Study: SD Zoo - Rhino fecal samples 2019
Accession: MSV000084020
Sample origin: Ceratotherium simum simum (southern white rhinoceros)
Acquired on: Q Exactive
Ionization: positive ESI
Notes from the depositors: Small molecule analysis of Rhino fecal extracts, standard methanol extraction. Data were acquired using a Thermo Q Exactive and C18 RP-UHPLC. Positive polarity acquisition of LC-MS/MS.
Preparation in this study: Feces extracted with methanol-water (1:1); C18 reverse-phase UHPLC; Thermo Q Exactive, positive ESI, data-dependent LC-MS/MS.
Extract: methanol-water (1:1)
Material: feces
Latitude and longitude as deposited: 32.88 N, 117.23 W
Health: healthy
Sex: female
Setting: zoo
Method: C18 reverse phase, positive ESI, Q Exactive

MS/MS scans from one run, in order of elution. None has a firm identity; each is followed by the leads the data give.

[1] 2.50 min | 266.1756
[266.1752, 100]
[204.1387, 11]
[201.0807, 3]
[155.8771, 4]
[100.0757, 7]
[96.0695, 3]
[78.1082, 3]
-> Ion C15H24NO3+, likely [M+H]+ of C15H23NO3; structure open. A better scan would help confirm this. (p = 0.80).
Annotated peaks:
- m/z 266.1752 C15H24NO3+ (precursor)
- m/z 204.1387 C13H18NO+
- m/z 100.0757 C5H10NO+

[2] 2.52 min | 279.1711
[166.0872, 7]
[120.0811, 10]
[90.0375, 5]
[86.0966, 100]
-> Tentatively H-Leu-Phe-OH, CC(C)CC(N)C(=O)NC(Cc1ccccc1)C(=O)O or a related isomer (C15H22N2O3, [M+H]+). (p = 0.52).
Annotated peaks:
- m/z 166.0872 C9H12NO2+
- m/z 120.0811 C8H10N+
- m/z 86.0966 C5H12N+
Candidates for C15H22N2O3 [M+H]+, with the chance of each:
- H-Leu-Phe-OH, CC(C)CC(N)C(=O)NC(Cc1ccccc1)C(=O)O (52%)
- H-Ile-Phe, CCC(C)C(N)C(=O)NC(Cc1ccccc1)C(=O)O (6%)
- something else (42%)

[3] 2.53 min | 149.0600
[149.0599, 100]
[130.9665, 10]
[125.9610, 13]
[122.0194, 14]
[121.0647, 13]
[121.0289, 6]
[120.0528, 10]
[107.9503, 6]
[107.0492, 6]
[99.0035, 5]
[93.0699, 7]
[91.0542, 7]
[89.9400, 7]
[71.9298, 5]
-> The ion is C9H9O2+.

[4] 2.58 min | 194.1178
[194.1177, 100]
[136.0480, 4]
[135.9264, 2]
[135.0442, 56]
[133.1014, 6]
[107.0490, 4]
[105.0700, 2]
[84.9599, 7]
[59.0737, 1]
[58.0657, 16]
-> Tentatively (4-carboxyphenyl)methyl-trimethylazanium, C[N+](C)(C)Cc1ccc(C(=O)O)cc1 (C11H16NO2, [M]+). (p = 0.56).
Annotated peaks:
- m/z 194.1177 C11H16NO2+ (precursor)
- m/z 135.0442 C8H7O2+
- m/z 133.1014 C10H13+
- m/z 107.0490 C7H7O+
- m/z 58.0657 C3H8N+
Candidates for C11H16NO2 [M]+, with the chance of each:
- (4-carboxyphenyl)methyl-trimethylazanium, C[N+](C)(C)Cc1ccc(C(=O)O)cc1 (56%)
- (3-carboxyphenyl)methyl-trimethylazanium, C[N+](C)(C)Cc1cccc(C(=O)O)c1 (6%)
- something else (38%)

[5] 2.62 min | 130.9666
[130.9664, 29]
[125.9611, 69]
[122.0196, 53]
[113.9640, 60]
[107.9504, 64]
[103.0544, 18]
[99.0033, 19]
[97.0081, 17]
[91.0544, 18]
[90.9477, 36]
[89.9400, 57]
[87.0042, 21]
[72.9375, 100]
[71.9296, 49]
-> Probably not a sample metabolite as such: iron adduct ion, FeC2H5NO2+. (p = 0.97)

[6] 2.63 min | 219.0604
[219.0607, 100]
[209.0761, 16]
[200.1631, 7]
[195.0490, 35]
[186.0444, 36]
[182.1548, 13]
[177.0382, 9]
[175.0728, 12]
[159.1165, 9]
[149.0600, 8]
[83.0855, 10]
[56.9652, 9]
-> Unassigned.

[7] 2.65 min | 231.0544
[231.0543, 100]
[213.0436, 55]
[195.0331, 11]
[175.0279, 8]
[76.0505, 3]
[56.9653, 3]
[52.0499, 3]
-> Likely metal adduct ion. (p = 0.95)

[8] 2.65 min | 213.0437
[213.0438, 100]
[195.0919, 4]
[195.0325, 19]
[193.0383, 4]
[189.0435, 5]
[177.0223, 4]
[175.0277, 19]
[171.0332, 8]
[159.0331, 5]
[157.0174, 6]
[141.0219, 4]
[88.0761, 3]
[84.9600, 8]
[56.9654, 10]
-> Probably not a sample metabolite as such: calcium adduct ion, CaC8H13O4+. (p = 0.94)
